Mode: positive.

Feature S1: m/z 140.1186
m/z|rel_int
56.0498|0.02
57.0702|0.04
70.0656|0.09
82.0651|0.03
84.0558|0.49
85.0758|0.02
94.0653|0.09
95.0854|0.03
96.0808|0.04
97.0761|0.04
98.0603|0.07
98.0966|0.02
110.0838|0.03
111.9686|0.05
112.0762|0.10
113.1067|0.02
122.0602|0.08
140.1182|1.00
Mass differences fit C4H8 to 84.0558. Peaks explained: 97.0761 C5H9N2+, 96.0808 C6H10N+, 94.0653 C6H8N+, 84.0558 C3H6N3+, 70.0656 C4H8N+, 57.0702 C4H9+. Likely formula C7H13N3 ([M+H]+, ion C7H14N3+). (p = 0.88). Retention time: 52 s.

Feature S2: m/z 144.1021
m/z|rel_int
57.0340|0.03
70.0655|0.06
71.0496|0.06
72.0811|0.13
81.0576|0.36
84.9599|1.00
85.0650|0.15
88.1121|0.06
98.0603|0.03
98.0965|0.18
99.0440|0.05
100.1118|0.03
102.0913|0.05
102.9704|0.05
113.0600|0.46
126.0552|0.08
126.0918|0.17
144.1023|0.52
Mass differences fit H2O to 126.0918, CH5N to 113.0600, CH2O2 to 98.0965. Ion formula C7H14NO2+; adduct and structure open. (p = 0.97). Retention time: 52 s.

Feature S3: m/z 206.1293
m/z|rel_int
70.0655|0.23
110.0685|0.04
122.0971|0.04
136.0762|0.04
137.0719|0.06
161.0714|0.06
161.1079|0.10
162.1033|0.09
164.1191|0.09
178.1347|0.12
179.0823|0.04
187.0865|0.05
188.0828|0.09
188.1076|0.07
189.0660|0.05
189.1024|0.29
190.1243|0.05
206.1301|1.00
Mass differences fit NH3 to 189.1024, CO to 178.1347, C2H2O to 164.1191, CH3NO to 161.1079. Fragment formulas: 189.1024 C11H13N2O+, 70.0655 C4H8N+. Best ion formula, uncertain: C11H16N3O+. (p = 0.75). Retention time: 52 s.

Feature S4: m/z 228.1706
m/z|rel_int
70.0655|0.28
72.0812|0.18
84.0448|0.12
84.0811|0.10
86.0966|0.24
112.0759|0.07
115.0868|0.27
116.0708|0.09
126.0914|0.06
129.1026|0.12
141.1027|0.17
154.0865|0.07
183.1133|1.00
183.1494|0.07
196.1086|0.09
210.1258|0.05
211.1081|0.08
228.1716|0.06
Mass differences fit C2H7N to 183.1133. Fragments: 183.1133 C9H15N2O2+, 115.0868 C5H11N2O+, 70.0655 C4H8N+. Best ion formula, uncertain: C11H22N3O2+. (p = 0.81). Retention time: 53 s.

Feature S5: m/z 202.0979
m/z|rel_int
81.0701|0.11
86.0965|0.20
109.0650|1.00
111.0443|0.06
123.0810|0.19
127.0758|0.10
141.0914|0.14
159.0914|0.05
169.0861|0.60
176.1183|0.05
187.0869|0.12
By mass alone: 123.0810 C8H11O+, 109.0650 C7H9O+, 86.0965 C5H12N+. Possible markers: 86.0965 (leucine or isoleucine immonium). No confident formula. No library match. Retention time: 53 s.

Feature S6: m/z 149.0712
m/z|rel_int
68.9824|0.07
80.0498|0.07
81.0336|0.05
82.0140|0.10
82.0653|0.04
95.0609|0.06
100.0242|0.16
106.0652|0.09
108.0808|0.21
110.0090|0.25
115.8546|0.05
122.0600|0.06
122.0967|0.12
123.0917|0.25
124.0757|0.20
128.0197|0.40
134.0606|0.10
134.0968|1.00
Ion formula C8H9N2O+; adduct and structure open. May be an in-source fragment. Some main peaks are unassigned, so the spectrum may be mixed. Retention time: 53 s.

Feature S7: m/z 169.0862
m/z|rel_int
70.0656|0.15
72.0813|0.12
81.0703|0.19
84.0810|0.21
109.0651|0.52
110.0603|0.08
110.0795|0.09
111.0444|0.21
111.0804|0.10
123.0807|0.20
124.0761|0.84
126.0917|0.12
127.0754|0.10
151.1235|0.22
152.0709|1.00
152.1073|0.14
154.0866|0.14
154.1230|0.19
Mass differences fit C2H2O to 127.0754, CH2O2 to 123.0807, C2H4O2 to 109.0651. By mass alone: 124.0761 C7H10NO+, 111.0444 C6H7O2+, 109.0651 C7H9O+. No confident formula. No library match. Retention time: 53 s.

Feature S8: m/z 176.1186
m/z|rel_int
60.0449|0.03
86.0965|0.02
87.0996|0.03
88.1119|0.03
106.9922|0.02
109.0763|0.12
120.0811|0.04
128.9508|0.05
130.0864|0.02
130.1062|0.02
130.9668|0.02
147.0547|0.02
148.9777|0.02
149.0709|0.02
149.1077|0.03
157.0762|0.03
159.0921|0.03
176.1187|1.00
Mass differences fit NH3 to 159.0921, HCN to 149.1077. Peaks explained: 120.0811 C8H10N+, 109.0763 C6H9N2+. Best ion formula, uncertain: C10H14N3+. Retention time: 54 s.

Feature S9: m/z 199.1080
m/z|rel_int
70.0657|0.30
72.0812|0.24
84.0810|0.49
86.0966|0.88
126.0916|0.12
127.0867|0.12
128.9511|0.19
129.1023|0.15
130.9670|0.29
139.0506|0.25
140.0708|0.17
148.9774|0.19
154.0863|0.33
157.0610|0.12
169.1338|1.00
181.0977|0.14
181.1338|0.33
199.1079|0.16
Mass differences fit H2O to 181.0977, C3H6 to 157.0610, CH3NO to 154.0863, C5H7NO3 to 70.0657. Main product ions: 154.0863 C8H12NO2+, 86.0966 C5H12N+, 84.0810 C5H10N+. Ion formula C9H15N2O3+; adduct and structure open. (p = 1.00). Retention time: 54 s.

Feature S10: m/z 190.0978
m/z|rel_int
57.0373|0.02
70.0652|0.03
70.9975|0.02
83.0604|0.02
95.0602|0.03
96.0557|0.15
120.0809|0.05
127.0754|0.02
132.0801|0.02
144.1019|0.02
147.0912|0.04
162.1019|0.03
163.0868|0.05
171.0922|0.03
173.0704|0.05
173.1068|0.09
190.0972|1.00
Mass differences fit NH3 to 173.0704, HCN to 163.0868, CO to 162.1019, HNCO to 147.0912. Best ion formula, uncertain: C10H12N3O+. Another ion of the same compound would help confirm this. (p = 0.87). Retention time: 54 s.

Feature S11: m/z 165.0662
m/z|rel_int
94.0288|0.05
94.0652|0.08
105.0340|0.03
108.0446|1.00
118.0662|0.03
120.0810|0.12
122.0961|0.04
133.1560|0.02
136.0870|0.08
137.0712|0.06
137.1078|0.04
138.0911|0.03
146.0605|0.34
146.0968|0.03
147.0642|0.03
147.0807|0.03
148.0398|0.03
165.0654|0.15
Assigned ions: 137.0712 C7H9N2O+, 108.0446 C6H6NO+, 94.0652 C6H8N+, 94.0288 C5H4NO+. Likely formula C8H8N2O2 ([M+H]+, ion C8H9N2O2+). (p = 0.75). Retention time: 55 s.

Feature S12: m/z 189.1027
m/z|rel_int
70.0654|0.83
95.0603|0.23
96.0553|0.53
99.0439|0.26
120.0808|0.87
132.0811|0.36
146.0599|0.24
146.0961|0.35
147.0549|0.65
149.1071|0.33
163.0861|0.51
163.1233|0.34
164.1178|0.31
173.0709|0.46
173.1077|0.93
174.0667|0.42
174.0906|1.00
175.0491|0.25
Mass differences fit C3H6 to 147.0549, HNCO to 146.0961. Ion formula C11H13N2O+; adduct and structure open. This scan alone may not settle the call. (p = 0.92). Retention time: 55 s.

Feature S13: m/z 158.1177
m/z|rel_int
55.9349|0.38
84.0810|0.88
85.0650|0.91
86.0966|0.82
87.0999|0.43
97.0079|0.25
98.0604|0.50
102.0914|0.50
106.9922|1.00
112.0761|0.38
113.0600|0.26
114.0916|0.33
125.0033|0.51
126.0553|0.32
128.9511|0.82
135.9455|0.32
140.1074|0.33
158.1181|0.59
Mass differences fit H2O to 140.1074, C2H7N to 113.0600, C2H6O to 112.0761. Peaks explained: 113.0600 C6H9O2+, 85.0650 C5H9O+. Ion formula C8H16NO2+; adduct and structure open. (p = 0.95). Retention time: 56 s.

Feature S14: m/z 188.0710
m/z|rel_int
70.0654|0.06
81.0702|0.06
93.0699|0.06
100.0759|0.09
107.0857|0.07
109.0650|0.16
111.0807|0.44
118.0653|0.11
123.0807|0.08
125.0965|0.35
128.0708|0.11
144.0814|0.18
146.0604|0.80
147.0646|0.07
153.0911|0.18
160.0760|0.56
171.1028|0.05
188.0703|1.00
Mass differences fit CO to 160.0760, C2H2O to 146.0604, CO2 to 144.0814. Fragment formulas: 160.0760 C10H10NO+, 146.0604 C9H8NO+, 144.0814 C10H10N+, 118.0653 C8H8N+. Best ion formula, uncertain: C11H10NO2+. (p = 0.88). Retention time: 57 s.

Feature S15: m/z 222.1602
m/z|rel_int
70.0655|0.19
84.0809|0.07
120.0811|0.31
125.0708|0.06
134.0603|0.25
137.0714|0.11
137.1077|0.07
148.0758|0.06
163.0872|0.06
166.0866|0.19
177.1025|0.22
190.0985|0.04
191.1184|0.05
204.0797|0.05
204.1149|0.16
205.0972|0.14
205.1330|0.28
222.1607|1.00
Mass differences fit NH3 to 205.1330, CH5N to 191.1184, C2H7N to 177.1025, C3H9N to 163.0872. Fragments: 205.1330 C12H17N2O+, 177.1025 C10H13N2O+, 134.0603 C8H8NO+, 120.0811 C8H10N+. Best ion formula, uncertain: C12H20N3O+. (p = 0.83). Retention time: 58 s.

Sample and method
Organism: Homo sapiens
MS platform: Q Exactive
Treatment: peroxymonosulfate bleaching
Method: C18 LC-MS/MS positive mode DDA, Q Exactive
Material: tooth crown (enamel and dentin)
Title: phase 3 300 human teeth samples
Tags: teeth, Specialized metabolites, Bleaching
